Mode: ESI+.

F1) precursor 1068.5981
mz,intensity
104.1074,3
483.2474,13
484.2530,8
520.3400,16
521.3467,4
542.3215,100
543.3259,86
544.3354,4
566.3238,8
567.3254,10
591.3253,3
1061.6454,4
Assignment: Tentative composition C54H92N3O14P2+. Another ion of the same compound would help confirm this. RT 82 s.

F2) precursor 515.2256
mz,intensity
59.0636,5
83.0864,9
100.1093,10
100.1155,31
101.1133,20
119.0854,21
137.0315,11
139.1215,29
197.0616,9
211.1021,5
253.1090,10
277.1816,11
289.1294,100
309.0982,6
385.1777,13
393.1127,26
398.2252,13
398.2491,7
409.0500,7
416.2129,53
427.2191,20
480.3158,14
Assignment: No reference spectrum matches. Formula: undetermined. Fragments with one fitting formula: 119.0854 C9H11+, 83.0864 C6H11+. RT 30 s.

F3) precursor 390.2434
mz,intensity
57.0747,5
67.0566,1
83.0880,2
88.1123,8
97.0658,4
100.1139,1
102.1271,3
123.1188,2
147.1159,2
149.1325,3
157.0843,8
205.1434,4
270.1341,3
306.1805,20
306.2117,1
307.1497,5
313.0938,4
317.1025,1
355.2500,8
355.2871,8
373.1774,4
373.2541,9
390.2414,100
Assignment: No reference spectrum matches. Formula: undetermined. Fragments with one fitting formula: 149.1325 C11H17+, 102.1271 C6H16N+, 97.0658 C6H9O+, 88.1123 C5H14N+. RT 45 s.

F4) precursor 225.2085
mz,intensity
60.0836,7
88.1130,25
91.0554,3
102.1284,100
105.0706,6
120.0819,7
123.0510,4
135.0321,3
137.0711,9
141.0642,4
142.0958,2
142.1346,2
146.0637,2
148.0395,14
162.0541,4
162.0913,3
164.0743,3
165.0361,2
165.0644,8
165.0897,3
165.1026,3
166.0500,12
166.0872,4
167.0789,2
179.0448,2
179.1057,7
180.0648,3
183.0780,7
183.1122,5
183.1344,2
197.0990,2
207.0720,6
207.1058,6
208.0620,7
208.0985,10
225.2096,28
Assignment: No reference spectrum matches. Formula: undetermined. Fragments with one fitting formula: 102.1284 C6H16N+, 88.1130 C5H14N+. RT 20 s.

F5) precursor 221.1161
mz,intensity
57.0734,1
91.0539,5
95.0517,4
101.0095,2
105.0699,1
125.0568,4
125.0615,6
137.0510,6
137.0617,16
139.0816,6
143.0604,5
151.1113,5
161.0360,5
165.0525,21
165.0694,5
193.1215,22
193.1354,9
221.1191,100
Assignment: Tentative composition C13H17O3+. This scan alone may not settle the call. RT 44 s.

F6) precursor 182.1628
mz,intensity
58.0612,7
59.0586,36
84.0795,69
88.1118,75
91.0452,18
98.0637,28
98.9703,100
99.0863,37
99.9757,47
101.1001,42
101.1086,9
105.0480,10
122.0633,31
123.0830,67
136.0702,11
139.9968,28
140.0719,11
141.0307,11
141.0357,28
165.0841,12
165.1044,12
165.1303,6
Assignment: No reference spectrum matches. Formula: undetermined. Fragments with one fitting formula: 101.1086 C5H13N2+, 88.1118 C5H14N+. RT 5 s.

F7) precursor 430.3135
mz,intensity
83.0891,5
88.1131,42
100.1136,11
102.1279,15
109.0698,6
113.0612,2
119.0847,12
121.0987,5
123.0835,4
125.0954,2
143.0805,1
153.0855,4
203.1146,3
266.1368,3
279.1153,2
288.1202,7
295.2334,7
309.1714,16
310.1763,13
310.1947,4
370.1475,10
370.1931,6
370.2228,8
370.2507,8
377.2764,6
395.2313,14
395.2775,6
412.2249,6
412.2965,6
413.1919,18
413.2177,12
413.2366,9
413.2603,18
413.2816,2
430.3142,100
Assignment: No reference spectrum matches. Formula: undetermined. Mass differences fit H2O + NH3 to 395.2775. Fragments with one fitting formula: 102.1279 C6H16N+, 88.1131 C5H14N+. RT 34 s.

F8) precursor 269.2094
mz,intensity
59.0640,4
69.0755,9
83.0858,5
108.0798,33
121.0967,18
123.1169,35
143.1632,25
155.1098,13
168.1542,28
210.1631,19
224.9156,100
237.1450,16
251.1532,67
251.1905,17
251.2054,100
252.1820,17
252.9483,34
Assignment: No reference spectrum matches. Formula: undetermined. Mass differences fit NH3 to 252.1820. Fragments with one fitting formula: 123.1169 C9H15+. RT 51 s.

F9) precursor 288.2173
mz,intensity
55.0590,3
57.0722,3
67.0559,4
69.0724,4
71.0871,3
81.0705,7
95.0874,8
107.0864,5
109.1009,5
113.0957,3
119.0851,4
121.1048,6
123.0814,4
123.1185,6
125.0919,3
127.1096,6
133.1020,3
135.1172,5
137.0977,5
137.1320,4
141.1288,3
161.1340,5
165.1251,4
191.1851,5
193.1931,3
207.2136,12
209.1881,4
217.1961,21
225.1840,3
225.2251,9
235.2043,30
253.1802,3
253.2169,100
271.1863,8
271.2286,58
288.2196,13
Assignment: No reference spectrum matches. Formula: undetermined. Fragments with one fitting formula: 109.1009 C8H13+, 81.0705 C6H9+. RT 44 s.

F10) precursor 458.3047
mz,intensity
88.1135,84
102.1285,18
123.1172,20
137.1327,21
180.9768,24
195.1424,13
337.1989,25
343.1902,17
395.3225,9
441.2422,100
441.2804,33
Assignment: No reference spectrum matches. Formula: undetermined. Mass differences fit NH3 to 441.2804. Fragments with one fitting formula: 137.1327 C10H17+, 123.1172 C9H15+, 102.1285 C6H16N+. RT 45 s.

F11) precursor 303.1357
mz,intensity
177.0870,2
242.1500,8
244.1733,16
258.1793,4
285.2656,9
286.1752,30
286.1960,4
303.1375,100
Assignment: The ion is C19H20NaO2+. Another ion of the same compound would help confirm this. RT 52 s.

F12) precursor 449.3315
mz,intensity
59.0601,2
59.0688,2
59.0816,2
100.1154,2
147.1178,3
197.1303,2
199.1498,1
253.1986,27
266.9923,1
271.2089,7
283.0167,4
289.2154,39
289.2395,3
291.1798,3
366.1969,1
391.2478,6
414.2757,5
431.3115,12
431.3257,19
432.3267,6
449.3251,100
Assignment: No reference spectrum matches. Formula: undetermined. Fragments with one fitting formula: 147.1178 C11H15+, 59.0601 C2H7N2+. RT 63 s.

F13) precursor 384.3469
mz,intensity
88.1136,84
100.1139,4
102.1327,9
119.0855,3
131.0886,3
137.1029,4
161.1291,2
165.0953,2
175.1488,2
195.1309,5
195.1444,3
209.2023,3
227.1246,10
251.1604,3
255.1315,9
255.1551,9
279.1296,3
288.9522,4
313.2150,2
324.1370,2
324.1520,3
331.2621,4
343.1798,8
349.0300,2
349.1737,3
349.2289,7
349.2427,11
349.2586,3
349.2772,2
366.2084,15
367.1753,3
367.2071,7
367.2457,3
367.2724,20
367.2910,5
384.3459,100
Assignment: Tentative composition C23H46NO3+. RT 45 s.

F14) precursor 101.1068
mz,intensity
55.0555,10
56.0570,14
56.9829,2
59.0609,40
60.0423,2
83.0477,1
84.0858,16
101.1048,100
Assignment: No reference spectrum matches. Formula: undetermined. Mass differences fit C3H6 to 59.0609. Fragments with one fitting formula: 59.0609 C2H7N2+. RT 8 s.

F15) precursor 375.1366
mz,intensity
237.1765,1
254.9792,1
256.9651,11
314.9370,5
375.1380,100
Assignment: The ion is C22H24KO3+. Another ion of the same compound would help confirm this. RT 50 s.

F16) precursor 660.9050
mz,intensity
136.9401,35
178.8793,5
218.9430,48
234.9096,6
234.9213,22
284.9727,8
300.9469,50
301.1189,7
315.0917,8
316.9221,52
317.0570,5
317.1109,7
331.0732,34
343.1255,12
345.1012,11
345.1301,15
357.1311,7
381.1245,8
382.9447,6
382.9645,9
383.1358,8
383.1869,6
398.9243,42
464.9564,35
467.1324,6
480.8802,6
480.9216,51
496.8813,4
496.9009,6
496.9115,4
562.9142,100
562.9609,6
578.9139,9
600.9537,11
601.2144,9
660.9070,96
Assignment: Likely inorganic or metal-containing ion. This scan alone may not settle the call. RT 25 s.

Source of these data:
Organism or sample type: Mus musculus
Study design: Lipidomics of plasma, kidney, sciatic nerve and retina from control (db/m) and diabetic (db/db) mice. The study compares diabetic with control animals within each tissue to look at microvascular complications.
Sample: health: control; genotype: db/m; material: plasma; enos background: +/+
Project: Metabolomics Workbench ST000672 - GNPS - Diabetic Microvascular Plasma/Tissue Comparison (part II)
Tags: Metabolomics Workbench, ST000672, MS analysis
